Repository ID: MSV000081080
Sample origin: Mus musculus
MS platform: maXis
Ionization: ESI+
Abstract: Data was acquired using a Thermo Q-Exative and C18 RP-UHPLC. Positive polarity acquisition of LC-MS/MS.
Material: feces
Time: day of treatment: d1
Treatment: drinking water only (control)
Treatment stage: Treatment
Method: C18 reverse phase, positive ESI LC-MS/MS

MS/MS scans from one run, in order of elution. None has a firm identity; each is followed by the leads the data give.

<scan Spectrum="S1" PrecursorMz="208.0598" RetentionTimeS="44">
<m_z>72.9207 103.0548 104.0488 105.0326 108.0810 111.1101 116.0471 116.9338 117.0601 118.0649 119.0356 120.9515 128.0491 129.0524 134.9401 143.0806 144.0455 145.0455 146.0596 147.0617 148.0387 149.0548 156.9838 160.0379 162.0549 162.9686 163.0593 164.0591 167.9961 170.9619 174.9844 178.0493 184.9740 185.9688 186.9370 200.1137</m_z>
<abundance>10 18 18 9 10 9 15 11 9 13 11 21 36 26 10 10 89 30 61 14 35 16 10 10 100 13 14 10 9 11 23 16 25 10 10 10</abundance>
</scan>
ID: Fragments: 162.0549 C9H8NO2+, 146.0596 C9H8NO+, 128.0491 C9H6N+. Composition C10H10NO4+; not identified further.

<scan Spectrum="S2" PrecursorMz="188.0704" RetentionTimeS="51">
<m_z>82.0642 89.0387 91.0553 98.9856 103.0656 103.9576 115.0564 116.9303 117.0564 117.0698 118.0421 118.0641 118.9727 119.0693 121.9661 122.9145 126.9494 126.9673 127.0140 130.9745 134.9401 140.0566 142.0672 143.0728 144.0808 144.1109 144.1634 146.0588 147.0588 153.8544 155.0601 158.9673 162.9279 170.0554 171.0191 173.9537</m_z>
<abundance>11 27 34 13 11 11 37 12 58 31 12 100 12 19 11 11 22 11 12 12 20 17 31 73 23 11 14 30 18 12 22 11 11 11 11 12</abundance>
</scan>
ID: Fragments: 118.0641 C8H8N+, 117.0698 C9H9+, 89.0387 C7H5+. Composition C11H10NO2+; not identified further. Some main peaks are unassigned, so the spectrum may be mixed.

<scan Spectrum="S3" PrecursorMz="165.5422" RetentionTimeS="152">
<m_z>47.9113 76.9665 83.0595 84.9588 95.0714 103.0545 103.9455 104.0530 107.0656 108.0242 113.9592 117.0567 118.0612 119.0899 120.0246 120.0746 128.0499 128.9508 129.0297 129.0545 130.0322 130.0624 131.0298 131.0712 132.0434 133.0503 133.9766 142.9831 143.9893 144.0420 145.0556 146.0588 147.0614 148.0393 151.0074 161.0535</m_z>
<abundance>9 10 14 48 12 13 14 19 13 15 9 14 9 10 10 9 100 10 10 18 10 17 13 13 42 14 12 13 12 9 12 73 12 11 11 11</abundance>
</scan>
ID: Not annotated.

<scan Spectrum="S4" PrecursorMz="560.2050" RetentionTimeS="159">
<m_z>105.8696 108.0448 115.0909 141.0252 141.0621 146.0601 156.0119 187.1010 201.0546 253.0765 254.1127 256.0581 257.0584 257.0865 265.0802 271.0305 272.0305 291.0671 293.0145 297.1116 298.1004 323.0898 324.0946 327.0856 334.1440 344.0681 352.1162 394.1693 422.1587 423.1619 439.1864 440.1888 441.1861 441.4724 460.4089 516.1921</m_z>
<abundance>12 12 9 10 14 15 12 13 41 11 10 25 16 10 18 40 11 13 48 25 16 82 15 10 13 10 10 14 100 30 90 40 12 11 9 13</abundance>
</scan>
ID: Tentative formulas, best first: C27H34N3O8S+ (score 0.09, explains 93%). By mass alone: 108.0448 C6H6NO+.

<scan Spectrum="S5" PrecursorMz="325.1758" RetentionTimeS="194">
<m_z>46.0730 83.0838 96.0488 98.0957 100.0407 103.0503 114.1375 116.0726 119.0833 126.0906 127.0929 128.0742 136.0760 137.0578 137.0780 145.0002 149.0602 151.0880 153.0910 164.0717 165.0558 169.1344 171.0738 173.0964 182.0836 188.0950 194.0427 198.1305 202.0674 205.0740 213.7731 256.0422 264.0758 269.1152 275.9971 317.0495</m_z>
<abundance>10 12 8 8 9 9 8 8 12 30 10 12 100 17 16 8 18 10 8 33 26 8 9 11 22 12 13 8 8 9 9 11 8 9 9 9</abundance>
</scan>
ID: Ion formula probably C16H25N2O5+. This spectrum alone may not be enough to confirm it.

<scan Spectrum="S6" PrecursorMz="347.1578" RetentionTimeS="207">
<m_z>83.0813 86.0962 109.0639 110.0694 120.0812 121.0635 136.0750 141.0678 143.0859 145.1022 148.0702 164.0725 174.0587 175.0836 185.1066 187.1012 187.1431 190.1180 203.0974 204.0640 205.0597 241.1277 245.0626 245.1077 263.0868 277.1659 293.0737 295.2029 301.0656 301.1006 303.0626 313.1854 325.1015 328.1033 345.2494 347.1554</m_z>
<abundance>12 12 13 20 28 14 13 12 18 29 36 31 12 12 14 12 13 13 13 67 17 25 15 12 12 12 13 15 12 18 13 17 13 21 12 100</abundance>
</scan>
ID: By mass alone: 143.0859 C11H11+, 120.0812 C8H10N+, 86.0962 C5H12N+.

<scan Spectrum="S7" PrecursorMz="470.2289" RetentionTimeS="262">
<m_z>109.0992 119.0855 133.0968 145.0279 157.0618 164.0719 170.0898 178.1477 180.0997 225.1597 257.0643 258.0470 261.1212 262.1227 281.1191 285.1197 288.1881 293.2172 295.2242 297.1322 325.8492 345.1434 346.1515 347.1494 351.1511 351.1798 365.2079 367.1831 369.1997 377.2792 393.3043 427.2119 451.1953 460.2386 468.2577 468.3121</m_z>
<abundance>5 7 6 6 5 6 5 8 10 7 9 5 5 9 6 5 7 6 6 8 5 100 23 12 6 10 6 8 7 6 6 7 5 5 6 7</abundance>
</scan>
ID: Tentative formulas, best first: C25H32N3O6+ (score 0.21, explains 79%). By mass alone: 133.0968 C5H13N2O2+, 119.0855 C9H11+.

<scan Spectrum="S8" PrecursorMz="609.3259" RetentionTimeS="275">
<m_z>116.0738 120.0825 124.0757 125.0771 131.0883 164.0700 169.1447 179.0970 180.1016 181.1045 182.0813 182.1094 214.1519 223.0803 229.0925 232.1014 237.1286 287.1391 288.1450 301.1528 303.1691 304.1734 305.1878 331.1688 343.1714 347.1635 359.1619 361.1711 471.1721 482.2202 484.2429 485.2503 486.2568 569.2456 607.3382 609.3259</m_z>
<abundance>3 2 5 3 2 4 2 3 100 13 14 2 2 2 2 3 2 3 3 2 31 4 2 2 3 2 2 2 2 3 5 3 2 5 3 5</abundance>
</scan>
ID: Peaks explained: 484.2429 C26H34N3O6+, 303.1691 C17H23N2O3+, 182.0813 C9H12NO3+, 180.1016 C10H14NO2+, 164.0700 C9H10NO2+, 124.0757 C7H10NO+. Ion C33H45N4O7+, likely [M+H]+ of C33H44N4O7; structure open. Confidence 0.83.
Possible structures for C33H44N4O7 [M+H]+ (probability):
  CCC1=C(C)C(Cc2[nH]c(Cc3[nH]c(CC4NC(=O)C(C)=C4CCO)c(C)c3CCC(=O)O)c(CCC(=O)O)c2C)NC1=O, p=0.30
  CC=C1C(=O)NC(Cc2[nH]c(Cc3[nH]c(=CC4NC(=O)C(C)C4CC)c(=CO)c3CCC(=O)O)c(CCC(=O)O)c2C)C1C, p=0.04
  CCC1C(=O)NC(Cc2[nH]c(Cc3[nH]c(C=C4NC(=O)C(C)C4CC)c(C)c3CCC(=O)O)c(CCC(=O)O)c2C)C1=CO, p=0.04
  not listed, p=0.62
